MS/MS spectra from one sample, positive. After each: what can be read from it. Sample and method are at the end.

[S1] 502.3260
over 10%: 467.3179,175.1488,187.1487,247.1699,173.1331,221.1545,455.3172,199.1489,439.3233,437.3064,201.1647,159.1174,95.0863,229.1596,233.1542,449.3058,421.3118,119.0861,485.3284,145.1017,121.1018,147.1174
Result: Ion formula C30H45O6+; adduct and structure open. The selected precursor is its M+1 isotope peak. Confidence 0.90. Observed at 1149 s.

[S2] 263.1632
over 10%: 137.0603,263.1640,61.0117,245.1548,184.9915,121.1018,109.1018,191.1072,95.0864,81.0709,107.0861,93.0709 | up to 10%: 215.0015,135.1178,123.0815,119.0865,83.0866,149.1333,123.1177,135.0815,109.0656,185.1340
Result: C14H24NaO3+; most likely C14H24O3 as [M+Na]+. No structure assigned. Another ion of the same compound would help confirm this. Confidence 0.79. Observed at 1147 s.
Fragment ions: 81.0709 = C6H9+; 83.0866 = C6H11+; 93.0709 = C7H9+; 95.0864 = C7H11+; 107.0861 = C8H11+; 109.0656 = C7H9O+; 109.1018 = C8H13+; 119.0865 = C9H11+; 121.1018 = C9H13+; 123.0815 = C8H11O+; 123.1177 = C9H15+; 135.0815 = C9H11O+; 135.1178 = C10H15+; 137.0603 = C8H9O2+; 149.1333 = C11H17+; 185.1340 = C14H17+ loss of H7NaO3; 263.1640 = C14H24NaO3+ (precursor)

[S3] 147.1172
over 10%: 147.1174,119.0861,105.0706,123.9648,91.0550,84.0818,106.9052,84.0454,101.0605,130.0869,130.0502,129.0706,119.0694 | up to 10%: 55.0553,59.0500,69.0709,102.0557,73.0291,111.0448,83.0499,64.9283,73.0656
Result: Precursor loses C2H4 to 119.0861, C3H6 to 105.0706, C4H8 to 91.0550. Fragments with one fitting formula: 119.0861 C9H11+, 105.0706 C8H9+, 91.0550 C7H7+, 69.0709 C5H9+. Possible markers: 91.0550 (benzyl or tropylium). Observed at 1146 s.

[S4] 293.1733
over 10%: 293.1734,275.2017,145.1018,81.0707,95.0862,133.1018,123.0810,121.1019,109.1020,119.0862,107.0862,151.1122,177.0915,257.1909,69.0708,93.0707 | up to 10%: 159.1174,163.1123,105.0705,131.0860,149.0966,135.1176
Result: C15H26NaO4+; most likely C15H26O4 as [M+Na]+. No structure assigned. Confidence 0.73. Observed at 1131 s.
Fragment ions: 69.0708 = C5H9+; 81.0707 = C6H9+; 93.0707 = C7H9+; 95.0862 = C7H11+; 105.0705 = C8H9+; 107.0862 = C8H11+; 109.1020 = C8H13+; 119.0862 = C9H11+; 121.1019 = C9H13+; 123.0810 = C8H11O+; 131.0860 = C10H11+; 133.1018 = C10H13+; 135.1176 = C10H15+; 145.1018 = C11H13+; 149.0966 = C10H13O+; 151.1122 = C10H15O+; 159.1174 = C12H15+; 163.1123 = C11H15O+; 293.1734 = C15H26NaO4+ (precursor)

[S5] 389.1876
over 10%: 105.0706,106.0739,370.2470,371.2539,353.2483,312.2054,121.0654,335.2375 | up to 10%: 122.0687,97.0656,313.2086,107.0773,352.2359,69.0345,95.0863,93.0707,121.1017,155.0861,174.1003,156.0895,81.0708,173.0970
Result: Fragments with one fitting formula: 121.0654 C8H9O+, 105.0706 C8H9+, 97.0656 C6H9O+, 95.0863 C7H11+, 93.0707 C7H9+, 69.0345 C4H5O+. Observed at 1134 s.

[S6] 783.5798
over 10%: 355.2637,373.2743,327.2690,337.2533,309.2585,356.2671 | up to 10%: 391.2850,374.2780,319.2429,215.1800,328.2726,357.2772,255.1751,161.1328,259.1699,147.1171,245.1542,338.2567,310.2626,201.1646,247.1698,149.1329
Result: Ion formula probably C48H79O8+. This spectrum alone may not be enough to confirm it. Confidence 0.61. Observed at 1149 s.
Fragment ions: 215.1800 = C16H23+; 309.2585 = C23H33+; 319.2429 = C24H31+; 327.2690 = C23H35O+; 337.2533 = C24H33O+; 355.2637 = C24H35O2+; 373.2743 = C24H37O3+; 391.2850 = C24H39O4+
Ranked candidates for C48H78O8 [M+H]+: CC(CCC(=O)O)C1CCC2C3C(O)CC4CC(OC(=O)CCC(C)C5CCC6C7C(O)CC8CC(O)CCC8(C)C7CC(O)C56C)CCC4(C)C3CCC12C, p=20%; CC(CCC(=O)OC1CCC2(C)C(C1)CC(O)C1C2CC(O)C2(C)C(C(C)CCC(=O)O)CCC12)C1CCC2C3CCC4CC(O)CCC4(C)C3CC(O)C12C, p=5%; CC(CCC(=O)OC1CCC2(C)C(C1)CC(O)C1C2CC(O)C2(C)C(C(C)CCC(=O)O)CCC12)C1CCC2C3C(O)CC4CC(O)CCC4(C)C3CCC12C, p=4%; none of these, p=71%

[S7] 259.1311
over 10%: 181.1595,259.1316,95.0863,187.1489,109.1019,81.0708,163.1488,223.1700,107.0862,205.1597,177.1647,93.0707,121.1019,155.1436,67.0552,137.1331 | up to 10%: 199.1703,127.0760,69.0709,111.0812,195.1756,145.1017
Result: Ion formula C14H20NaO3+; adduct and structure open. Another ion of the same compound would help confirm this. Confidence 0.98. Observed at 1138 s.
Fragment ions: 67.0552 = C5H7+; 69.0709 = C5H9+; 81.0708 = C6H9+; 93.0707 = C7H9+; 95.0863 = C7H11+; 107.0862 = C8H11+; 109.1019 = C8H13+; 111.0812 = C7H11O+; 121.1019 = C9H13+; 127.0760 = C7H11O2+; 137.1331 = C10H17+; 145.1017 = C11H13+; 155.1436 = C10H19O+; 163.1488 = C12H19+ loss of C2HNaO3; 259.1316 = C14H20NaO3+ (precursor)

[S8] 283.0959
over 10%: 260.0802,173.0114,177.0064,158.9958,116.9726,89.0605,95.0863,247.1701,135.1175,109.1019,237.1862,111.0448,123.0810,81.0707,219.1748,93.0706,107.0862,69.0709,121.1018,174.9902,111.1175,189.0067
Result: Fragments with one fitting formula: 123.0810 C8H11O+, 121.1018 C9H13+, 111.1175 C8H15+, 111.0448 C6H7O2+, 109.1019 C8H13+, 107.0862 C8H11+, 95.0863 C7H11+, 93.0706 C7H9+, 89.0605 C4H9O2+, 81.0707 C6H9+, 69.0709 C5H9+. Possible markers: 89.0605 (polyethylene glycol unit). Observed at 1141 s.

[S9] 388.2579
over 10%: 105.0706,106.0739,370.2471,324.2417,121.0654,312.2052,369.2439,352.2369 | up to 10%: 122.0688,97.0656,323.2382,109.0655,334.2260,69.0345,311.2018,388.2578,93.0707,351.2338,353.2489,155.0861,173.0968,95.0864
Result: Ion formula probably C24H35O4+. The selected precursor is its M+1 isotope peak. Observed at 1129 s.

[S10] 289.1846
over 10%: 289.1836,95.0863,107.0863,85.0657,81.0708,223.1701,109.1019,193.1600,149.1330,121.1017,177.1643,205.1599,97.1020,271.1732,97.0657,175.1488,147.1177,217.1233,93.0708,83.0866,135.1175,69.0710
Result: Formula candidates: C15H29O3S+ (96% of fragment height). If C15H29O3S+: fragments: 271.1732 C15H27O2S+, 223.1701 C14H23O2+, 205.1599 C14H21O+, 193.1600 C13H21O+, 177.1643 C13H21+, 175.1488 C13H19+, 149.1330 C11H17+, 147.1177 C11H15+, 135.1175 C10H15+, 121.1017 C9H13+, 109.1019 C8H13+, 107.0863 C8H11+, 97.1020 C7H13+, 97.0657 C6H9O+, 95.0863 C7H11+, 93.0708 C7H9+, 85.0657 C5H9O+, 83.0866 C6H11+, 81.0708 C6H9+, 69.0710 C5H9+. Observed at 1137 s.

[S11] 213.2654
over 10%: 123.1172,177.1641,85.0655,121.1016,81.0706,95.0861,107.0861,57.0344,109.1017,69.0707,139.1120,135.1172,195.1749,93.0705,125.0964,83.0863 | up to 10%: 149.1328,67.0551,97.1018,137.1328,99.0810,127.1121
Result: No confident match or formula. Observed at 1128 s.

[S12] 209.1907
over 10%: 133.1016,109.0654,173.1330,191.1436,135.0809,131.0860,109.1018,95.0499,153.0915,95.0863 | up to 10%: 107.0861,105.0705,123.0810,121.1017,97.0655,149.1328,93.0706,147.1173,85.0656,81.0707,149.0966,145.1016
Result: C14H25O+; most likely C14H24O as [M+H]+. No structure assigned. Much of the strong signal is not assigned to this ion. Observed at 1140 s.

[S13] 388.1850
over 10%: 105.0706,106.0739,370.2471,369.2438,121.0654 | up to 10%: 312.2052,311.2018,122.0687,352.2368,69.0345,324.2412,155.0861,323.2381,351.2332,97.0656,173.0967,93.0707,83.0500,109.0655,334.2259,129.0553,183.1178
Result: Ion formula probably C22H27O6+. The selected precursor is its M+1 isotope peak. Confidence 0.72. Observed at 1130 s.

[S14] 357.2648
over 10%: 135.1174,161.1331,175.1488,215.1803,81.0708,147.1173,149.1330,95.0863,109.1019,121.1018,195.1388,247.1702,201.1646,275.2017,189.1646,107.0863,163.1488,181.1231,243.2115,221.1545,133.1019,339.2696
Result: Ion formula probably C20H37O5+. Confidence 0.56. Observed at 1142 s.
Fragment ions: 81.0708 = C6H9+; 95.0863 = C7H11+; 107.0863 = C8H11+; 109.1019 = C8H13+; 121.1018 = C9H13+; 133.1019 = C10H13+; 135.1174 = C10H15+; 147.1173 = C11H15+; 149.1330 = C11H17+; 161.1331 = C12H17+; 163.1488 = C12H19+; 175.1488 = C13H19+; 181.1231 = C11H17O2+; 189.1646 = C14H21+; 195.1388 = C12H19O2+; 243.2115 = C18H27+; 275.2017 = C18H27O2+ loss of C2H10O3

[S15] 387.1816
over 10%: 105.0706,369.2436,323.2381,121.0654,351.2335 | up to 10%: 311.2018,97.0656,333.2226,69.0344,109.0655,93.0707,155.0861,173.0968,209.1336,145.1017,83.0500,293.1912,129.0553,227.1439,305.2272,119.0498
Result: [M+H]+ of C22H26O6; a weak lead is Cc1ccc(C2OC3COC(c4ccc(C)cc4)OC3C(C(O)CO)O2)cc1 or something close to it. Confidence 0.51. Observed at 1129 s.
Fragment ions: 69.0344 = C4H5O+; 97.0656 = C6H9O+; 105.0706 = C8H9+; 109.0655 = C7H9O+; 121.0654 = C8H9O+
Ranked candidates for C22H26O6 [M+H]+: Cc1ccc(C2OC3COC(c4ccc(C)cc4)OC3C(C(O)CO)O2)cc1, p=38%; Cc1ccc(C2OCC(C(O)C(O)C3COC(c4ccc(C)cc4)O3)O2)cc1, p=4%; Cc1ccc(C2OCC(C3OC(c4ccc(C)cc4)OC3C(O)CO)O2)cc1, p=4%; none of these, p=54%

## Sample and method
Source given for the study: C57BL/6
Acquired on: Q-Exactive
Study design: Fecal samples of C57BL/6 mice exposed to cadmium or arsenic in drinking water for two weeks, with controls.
Method: nanoLC Q-Exactive positive DDA
Project: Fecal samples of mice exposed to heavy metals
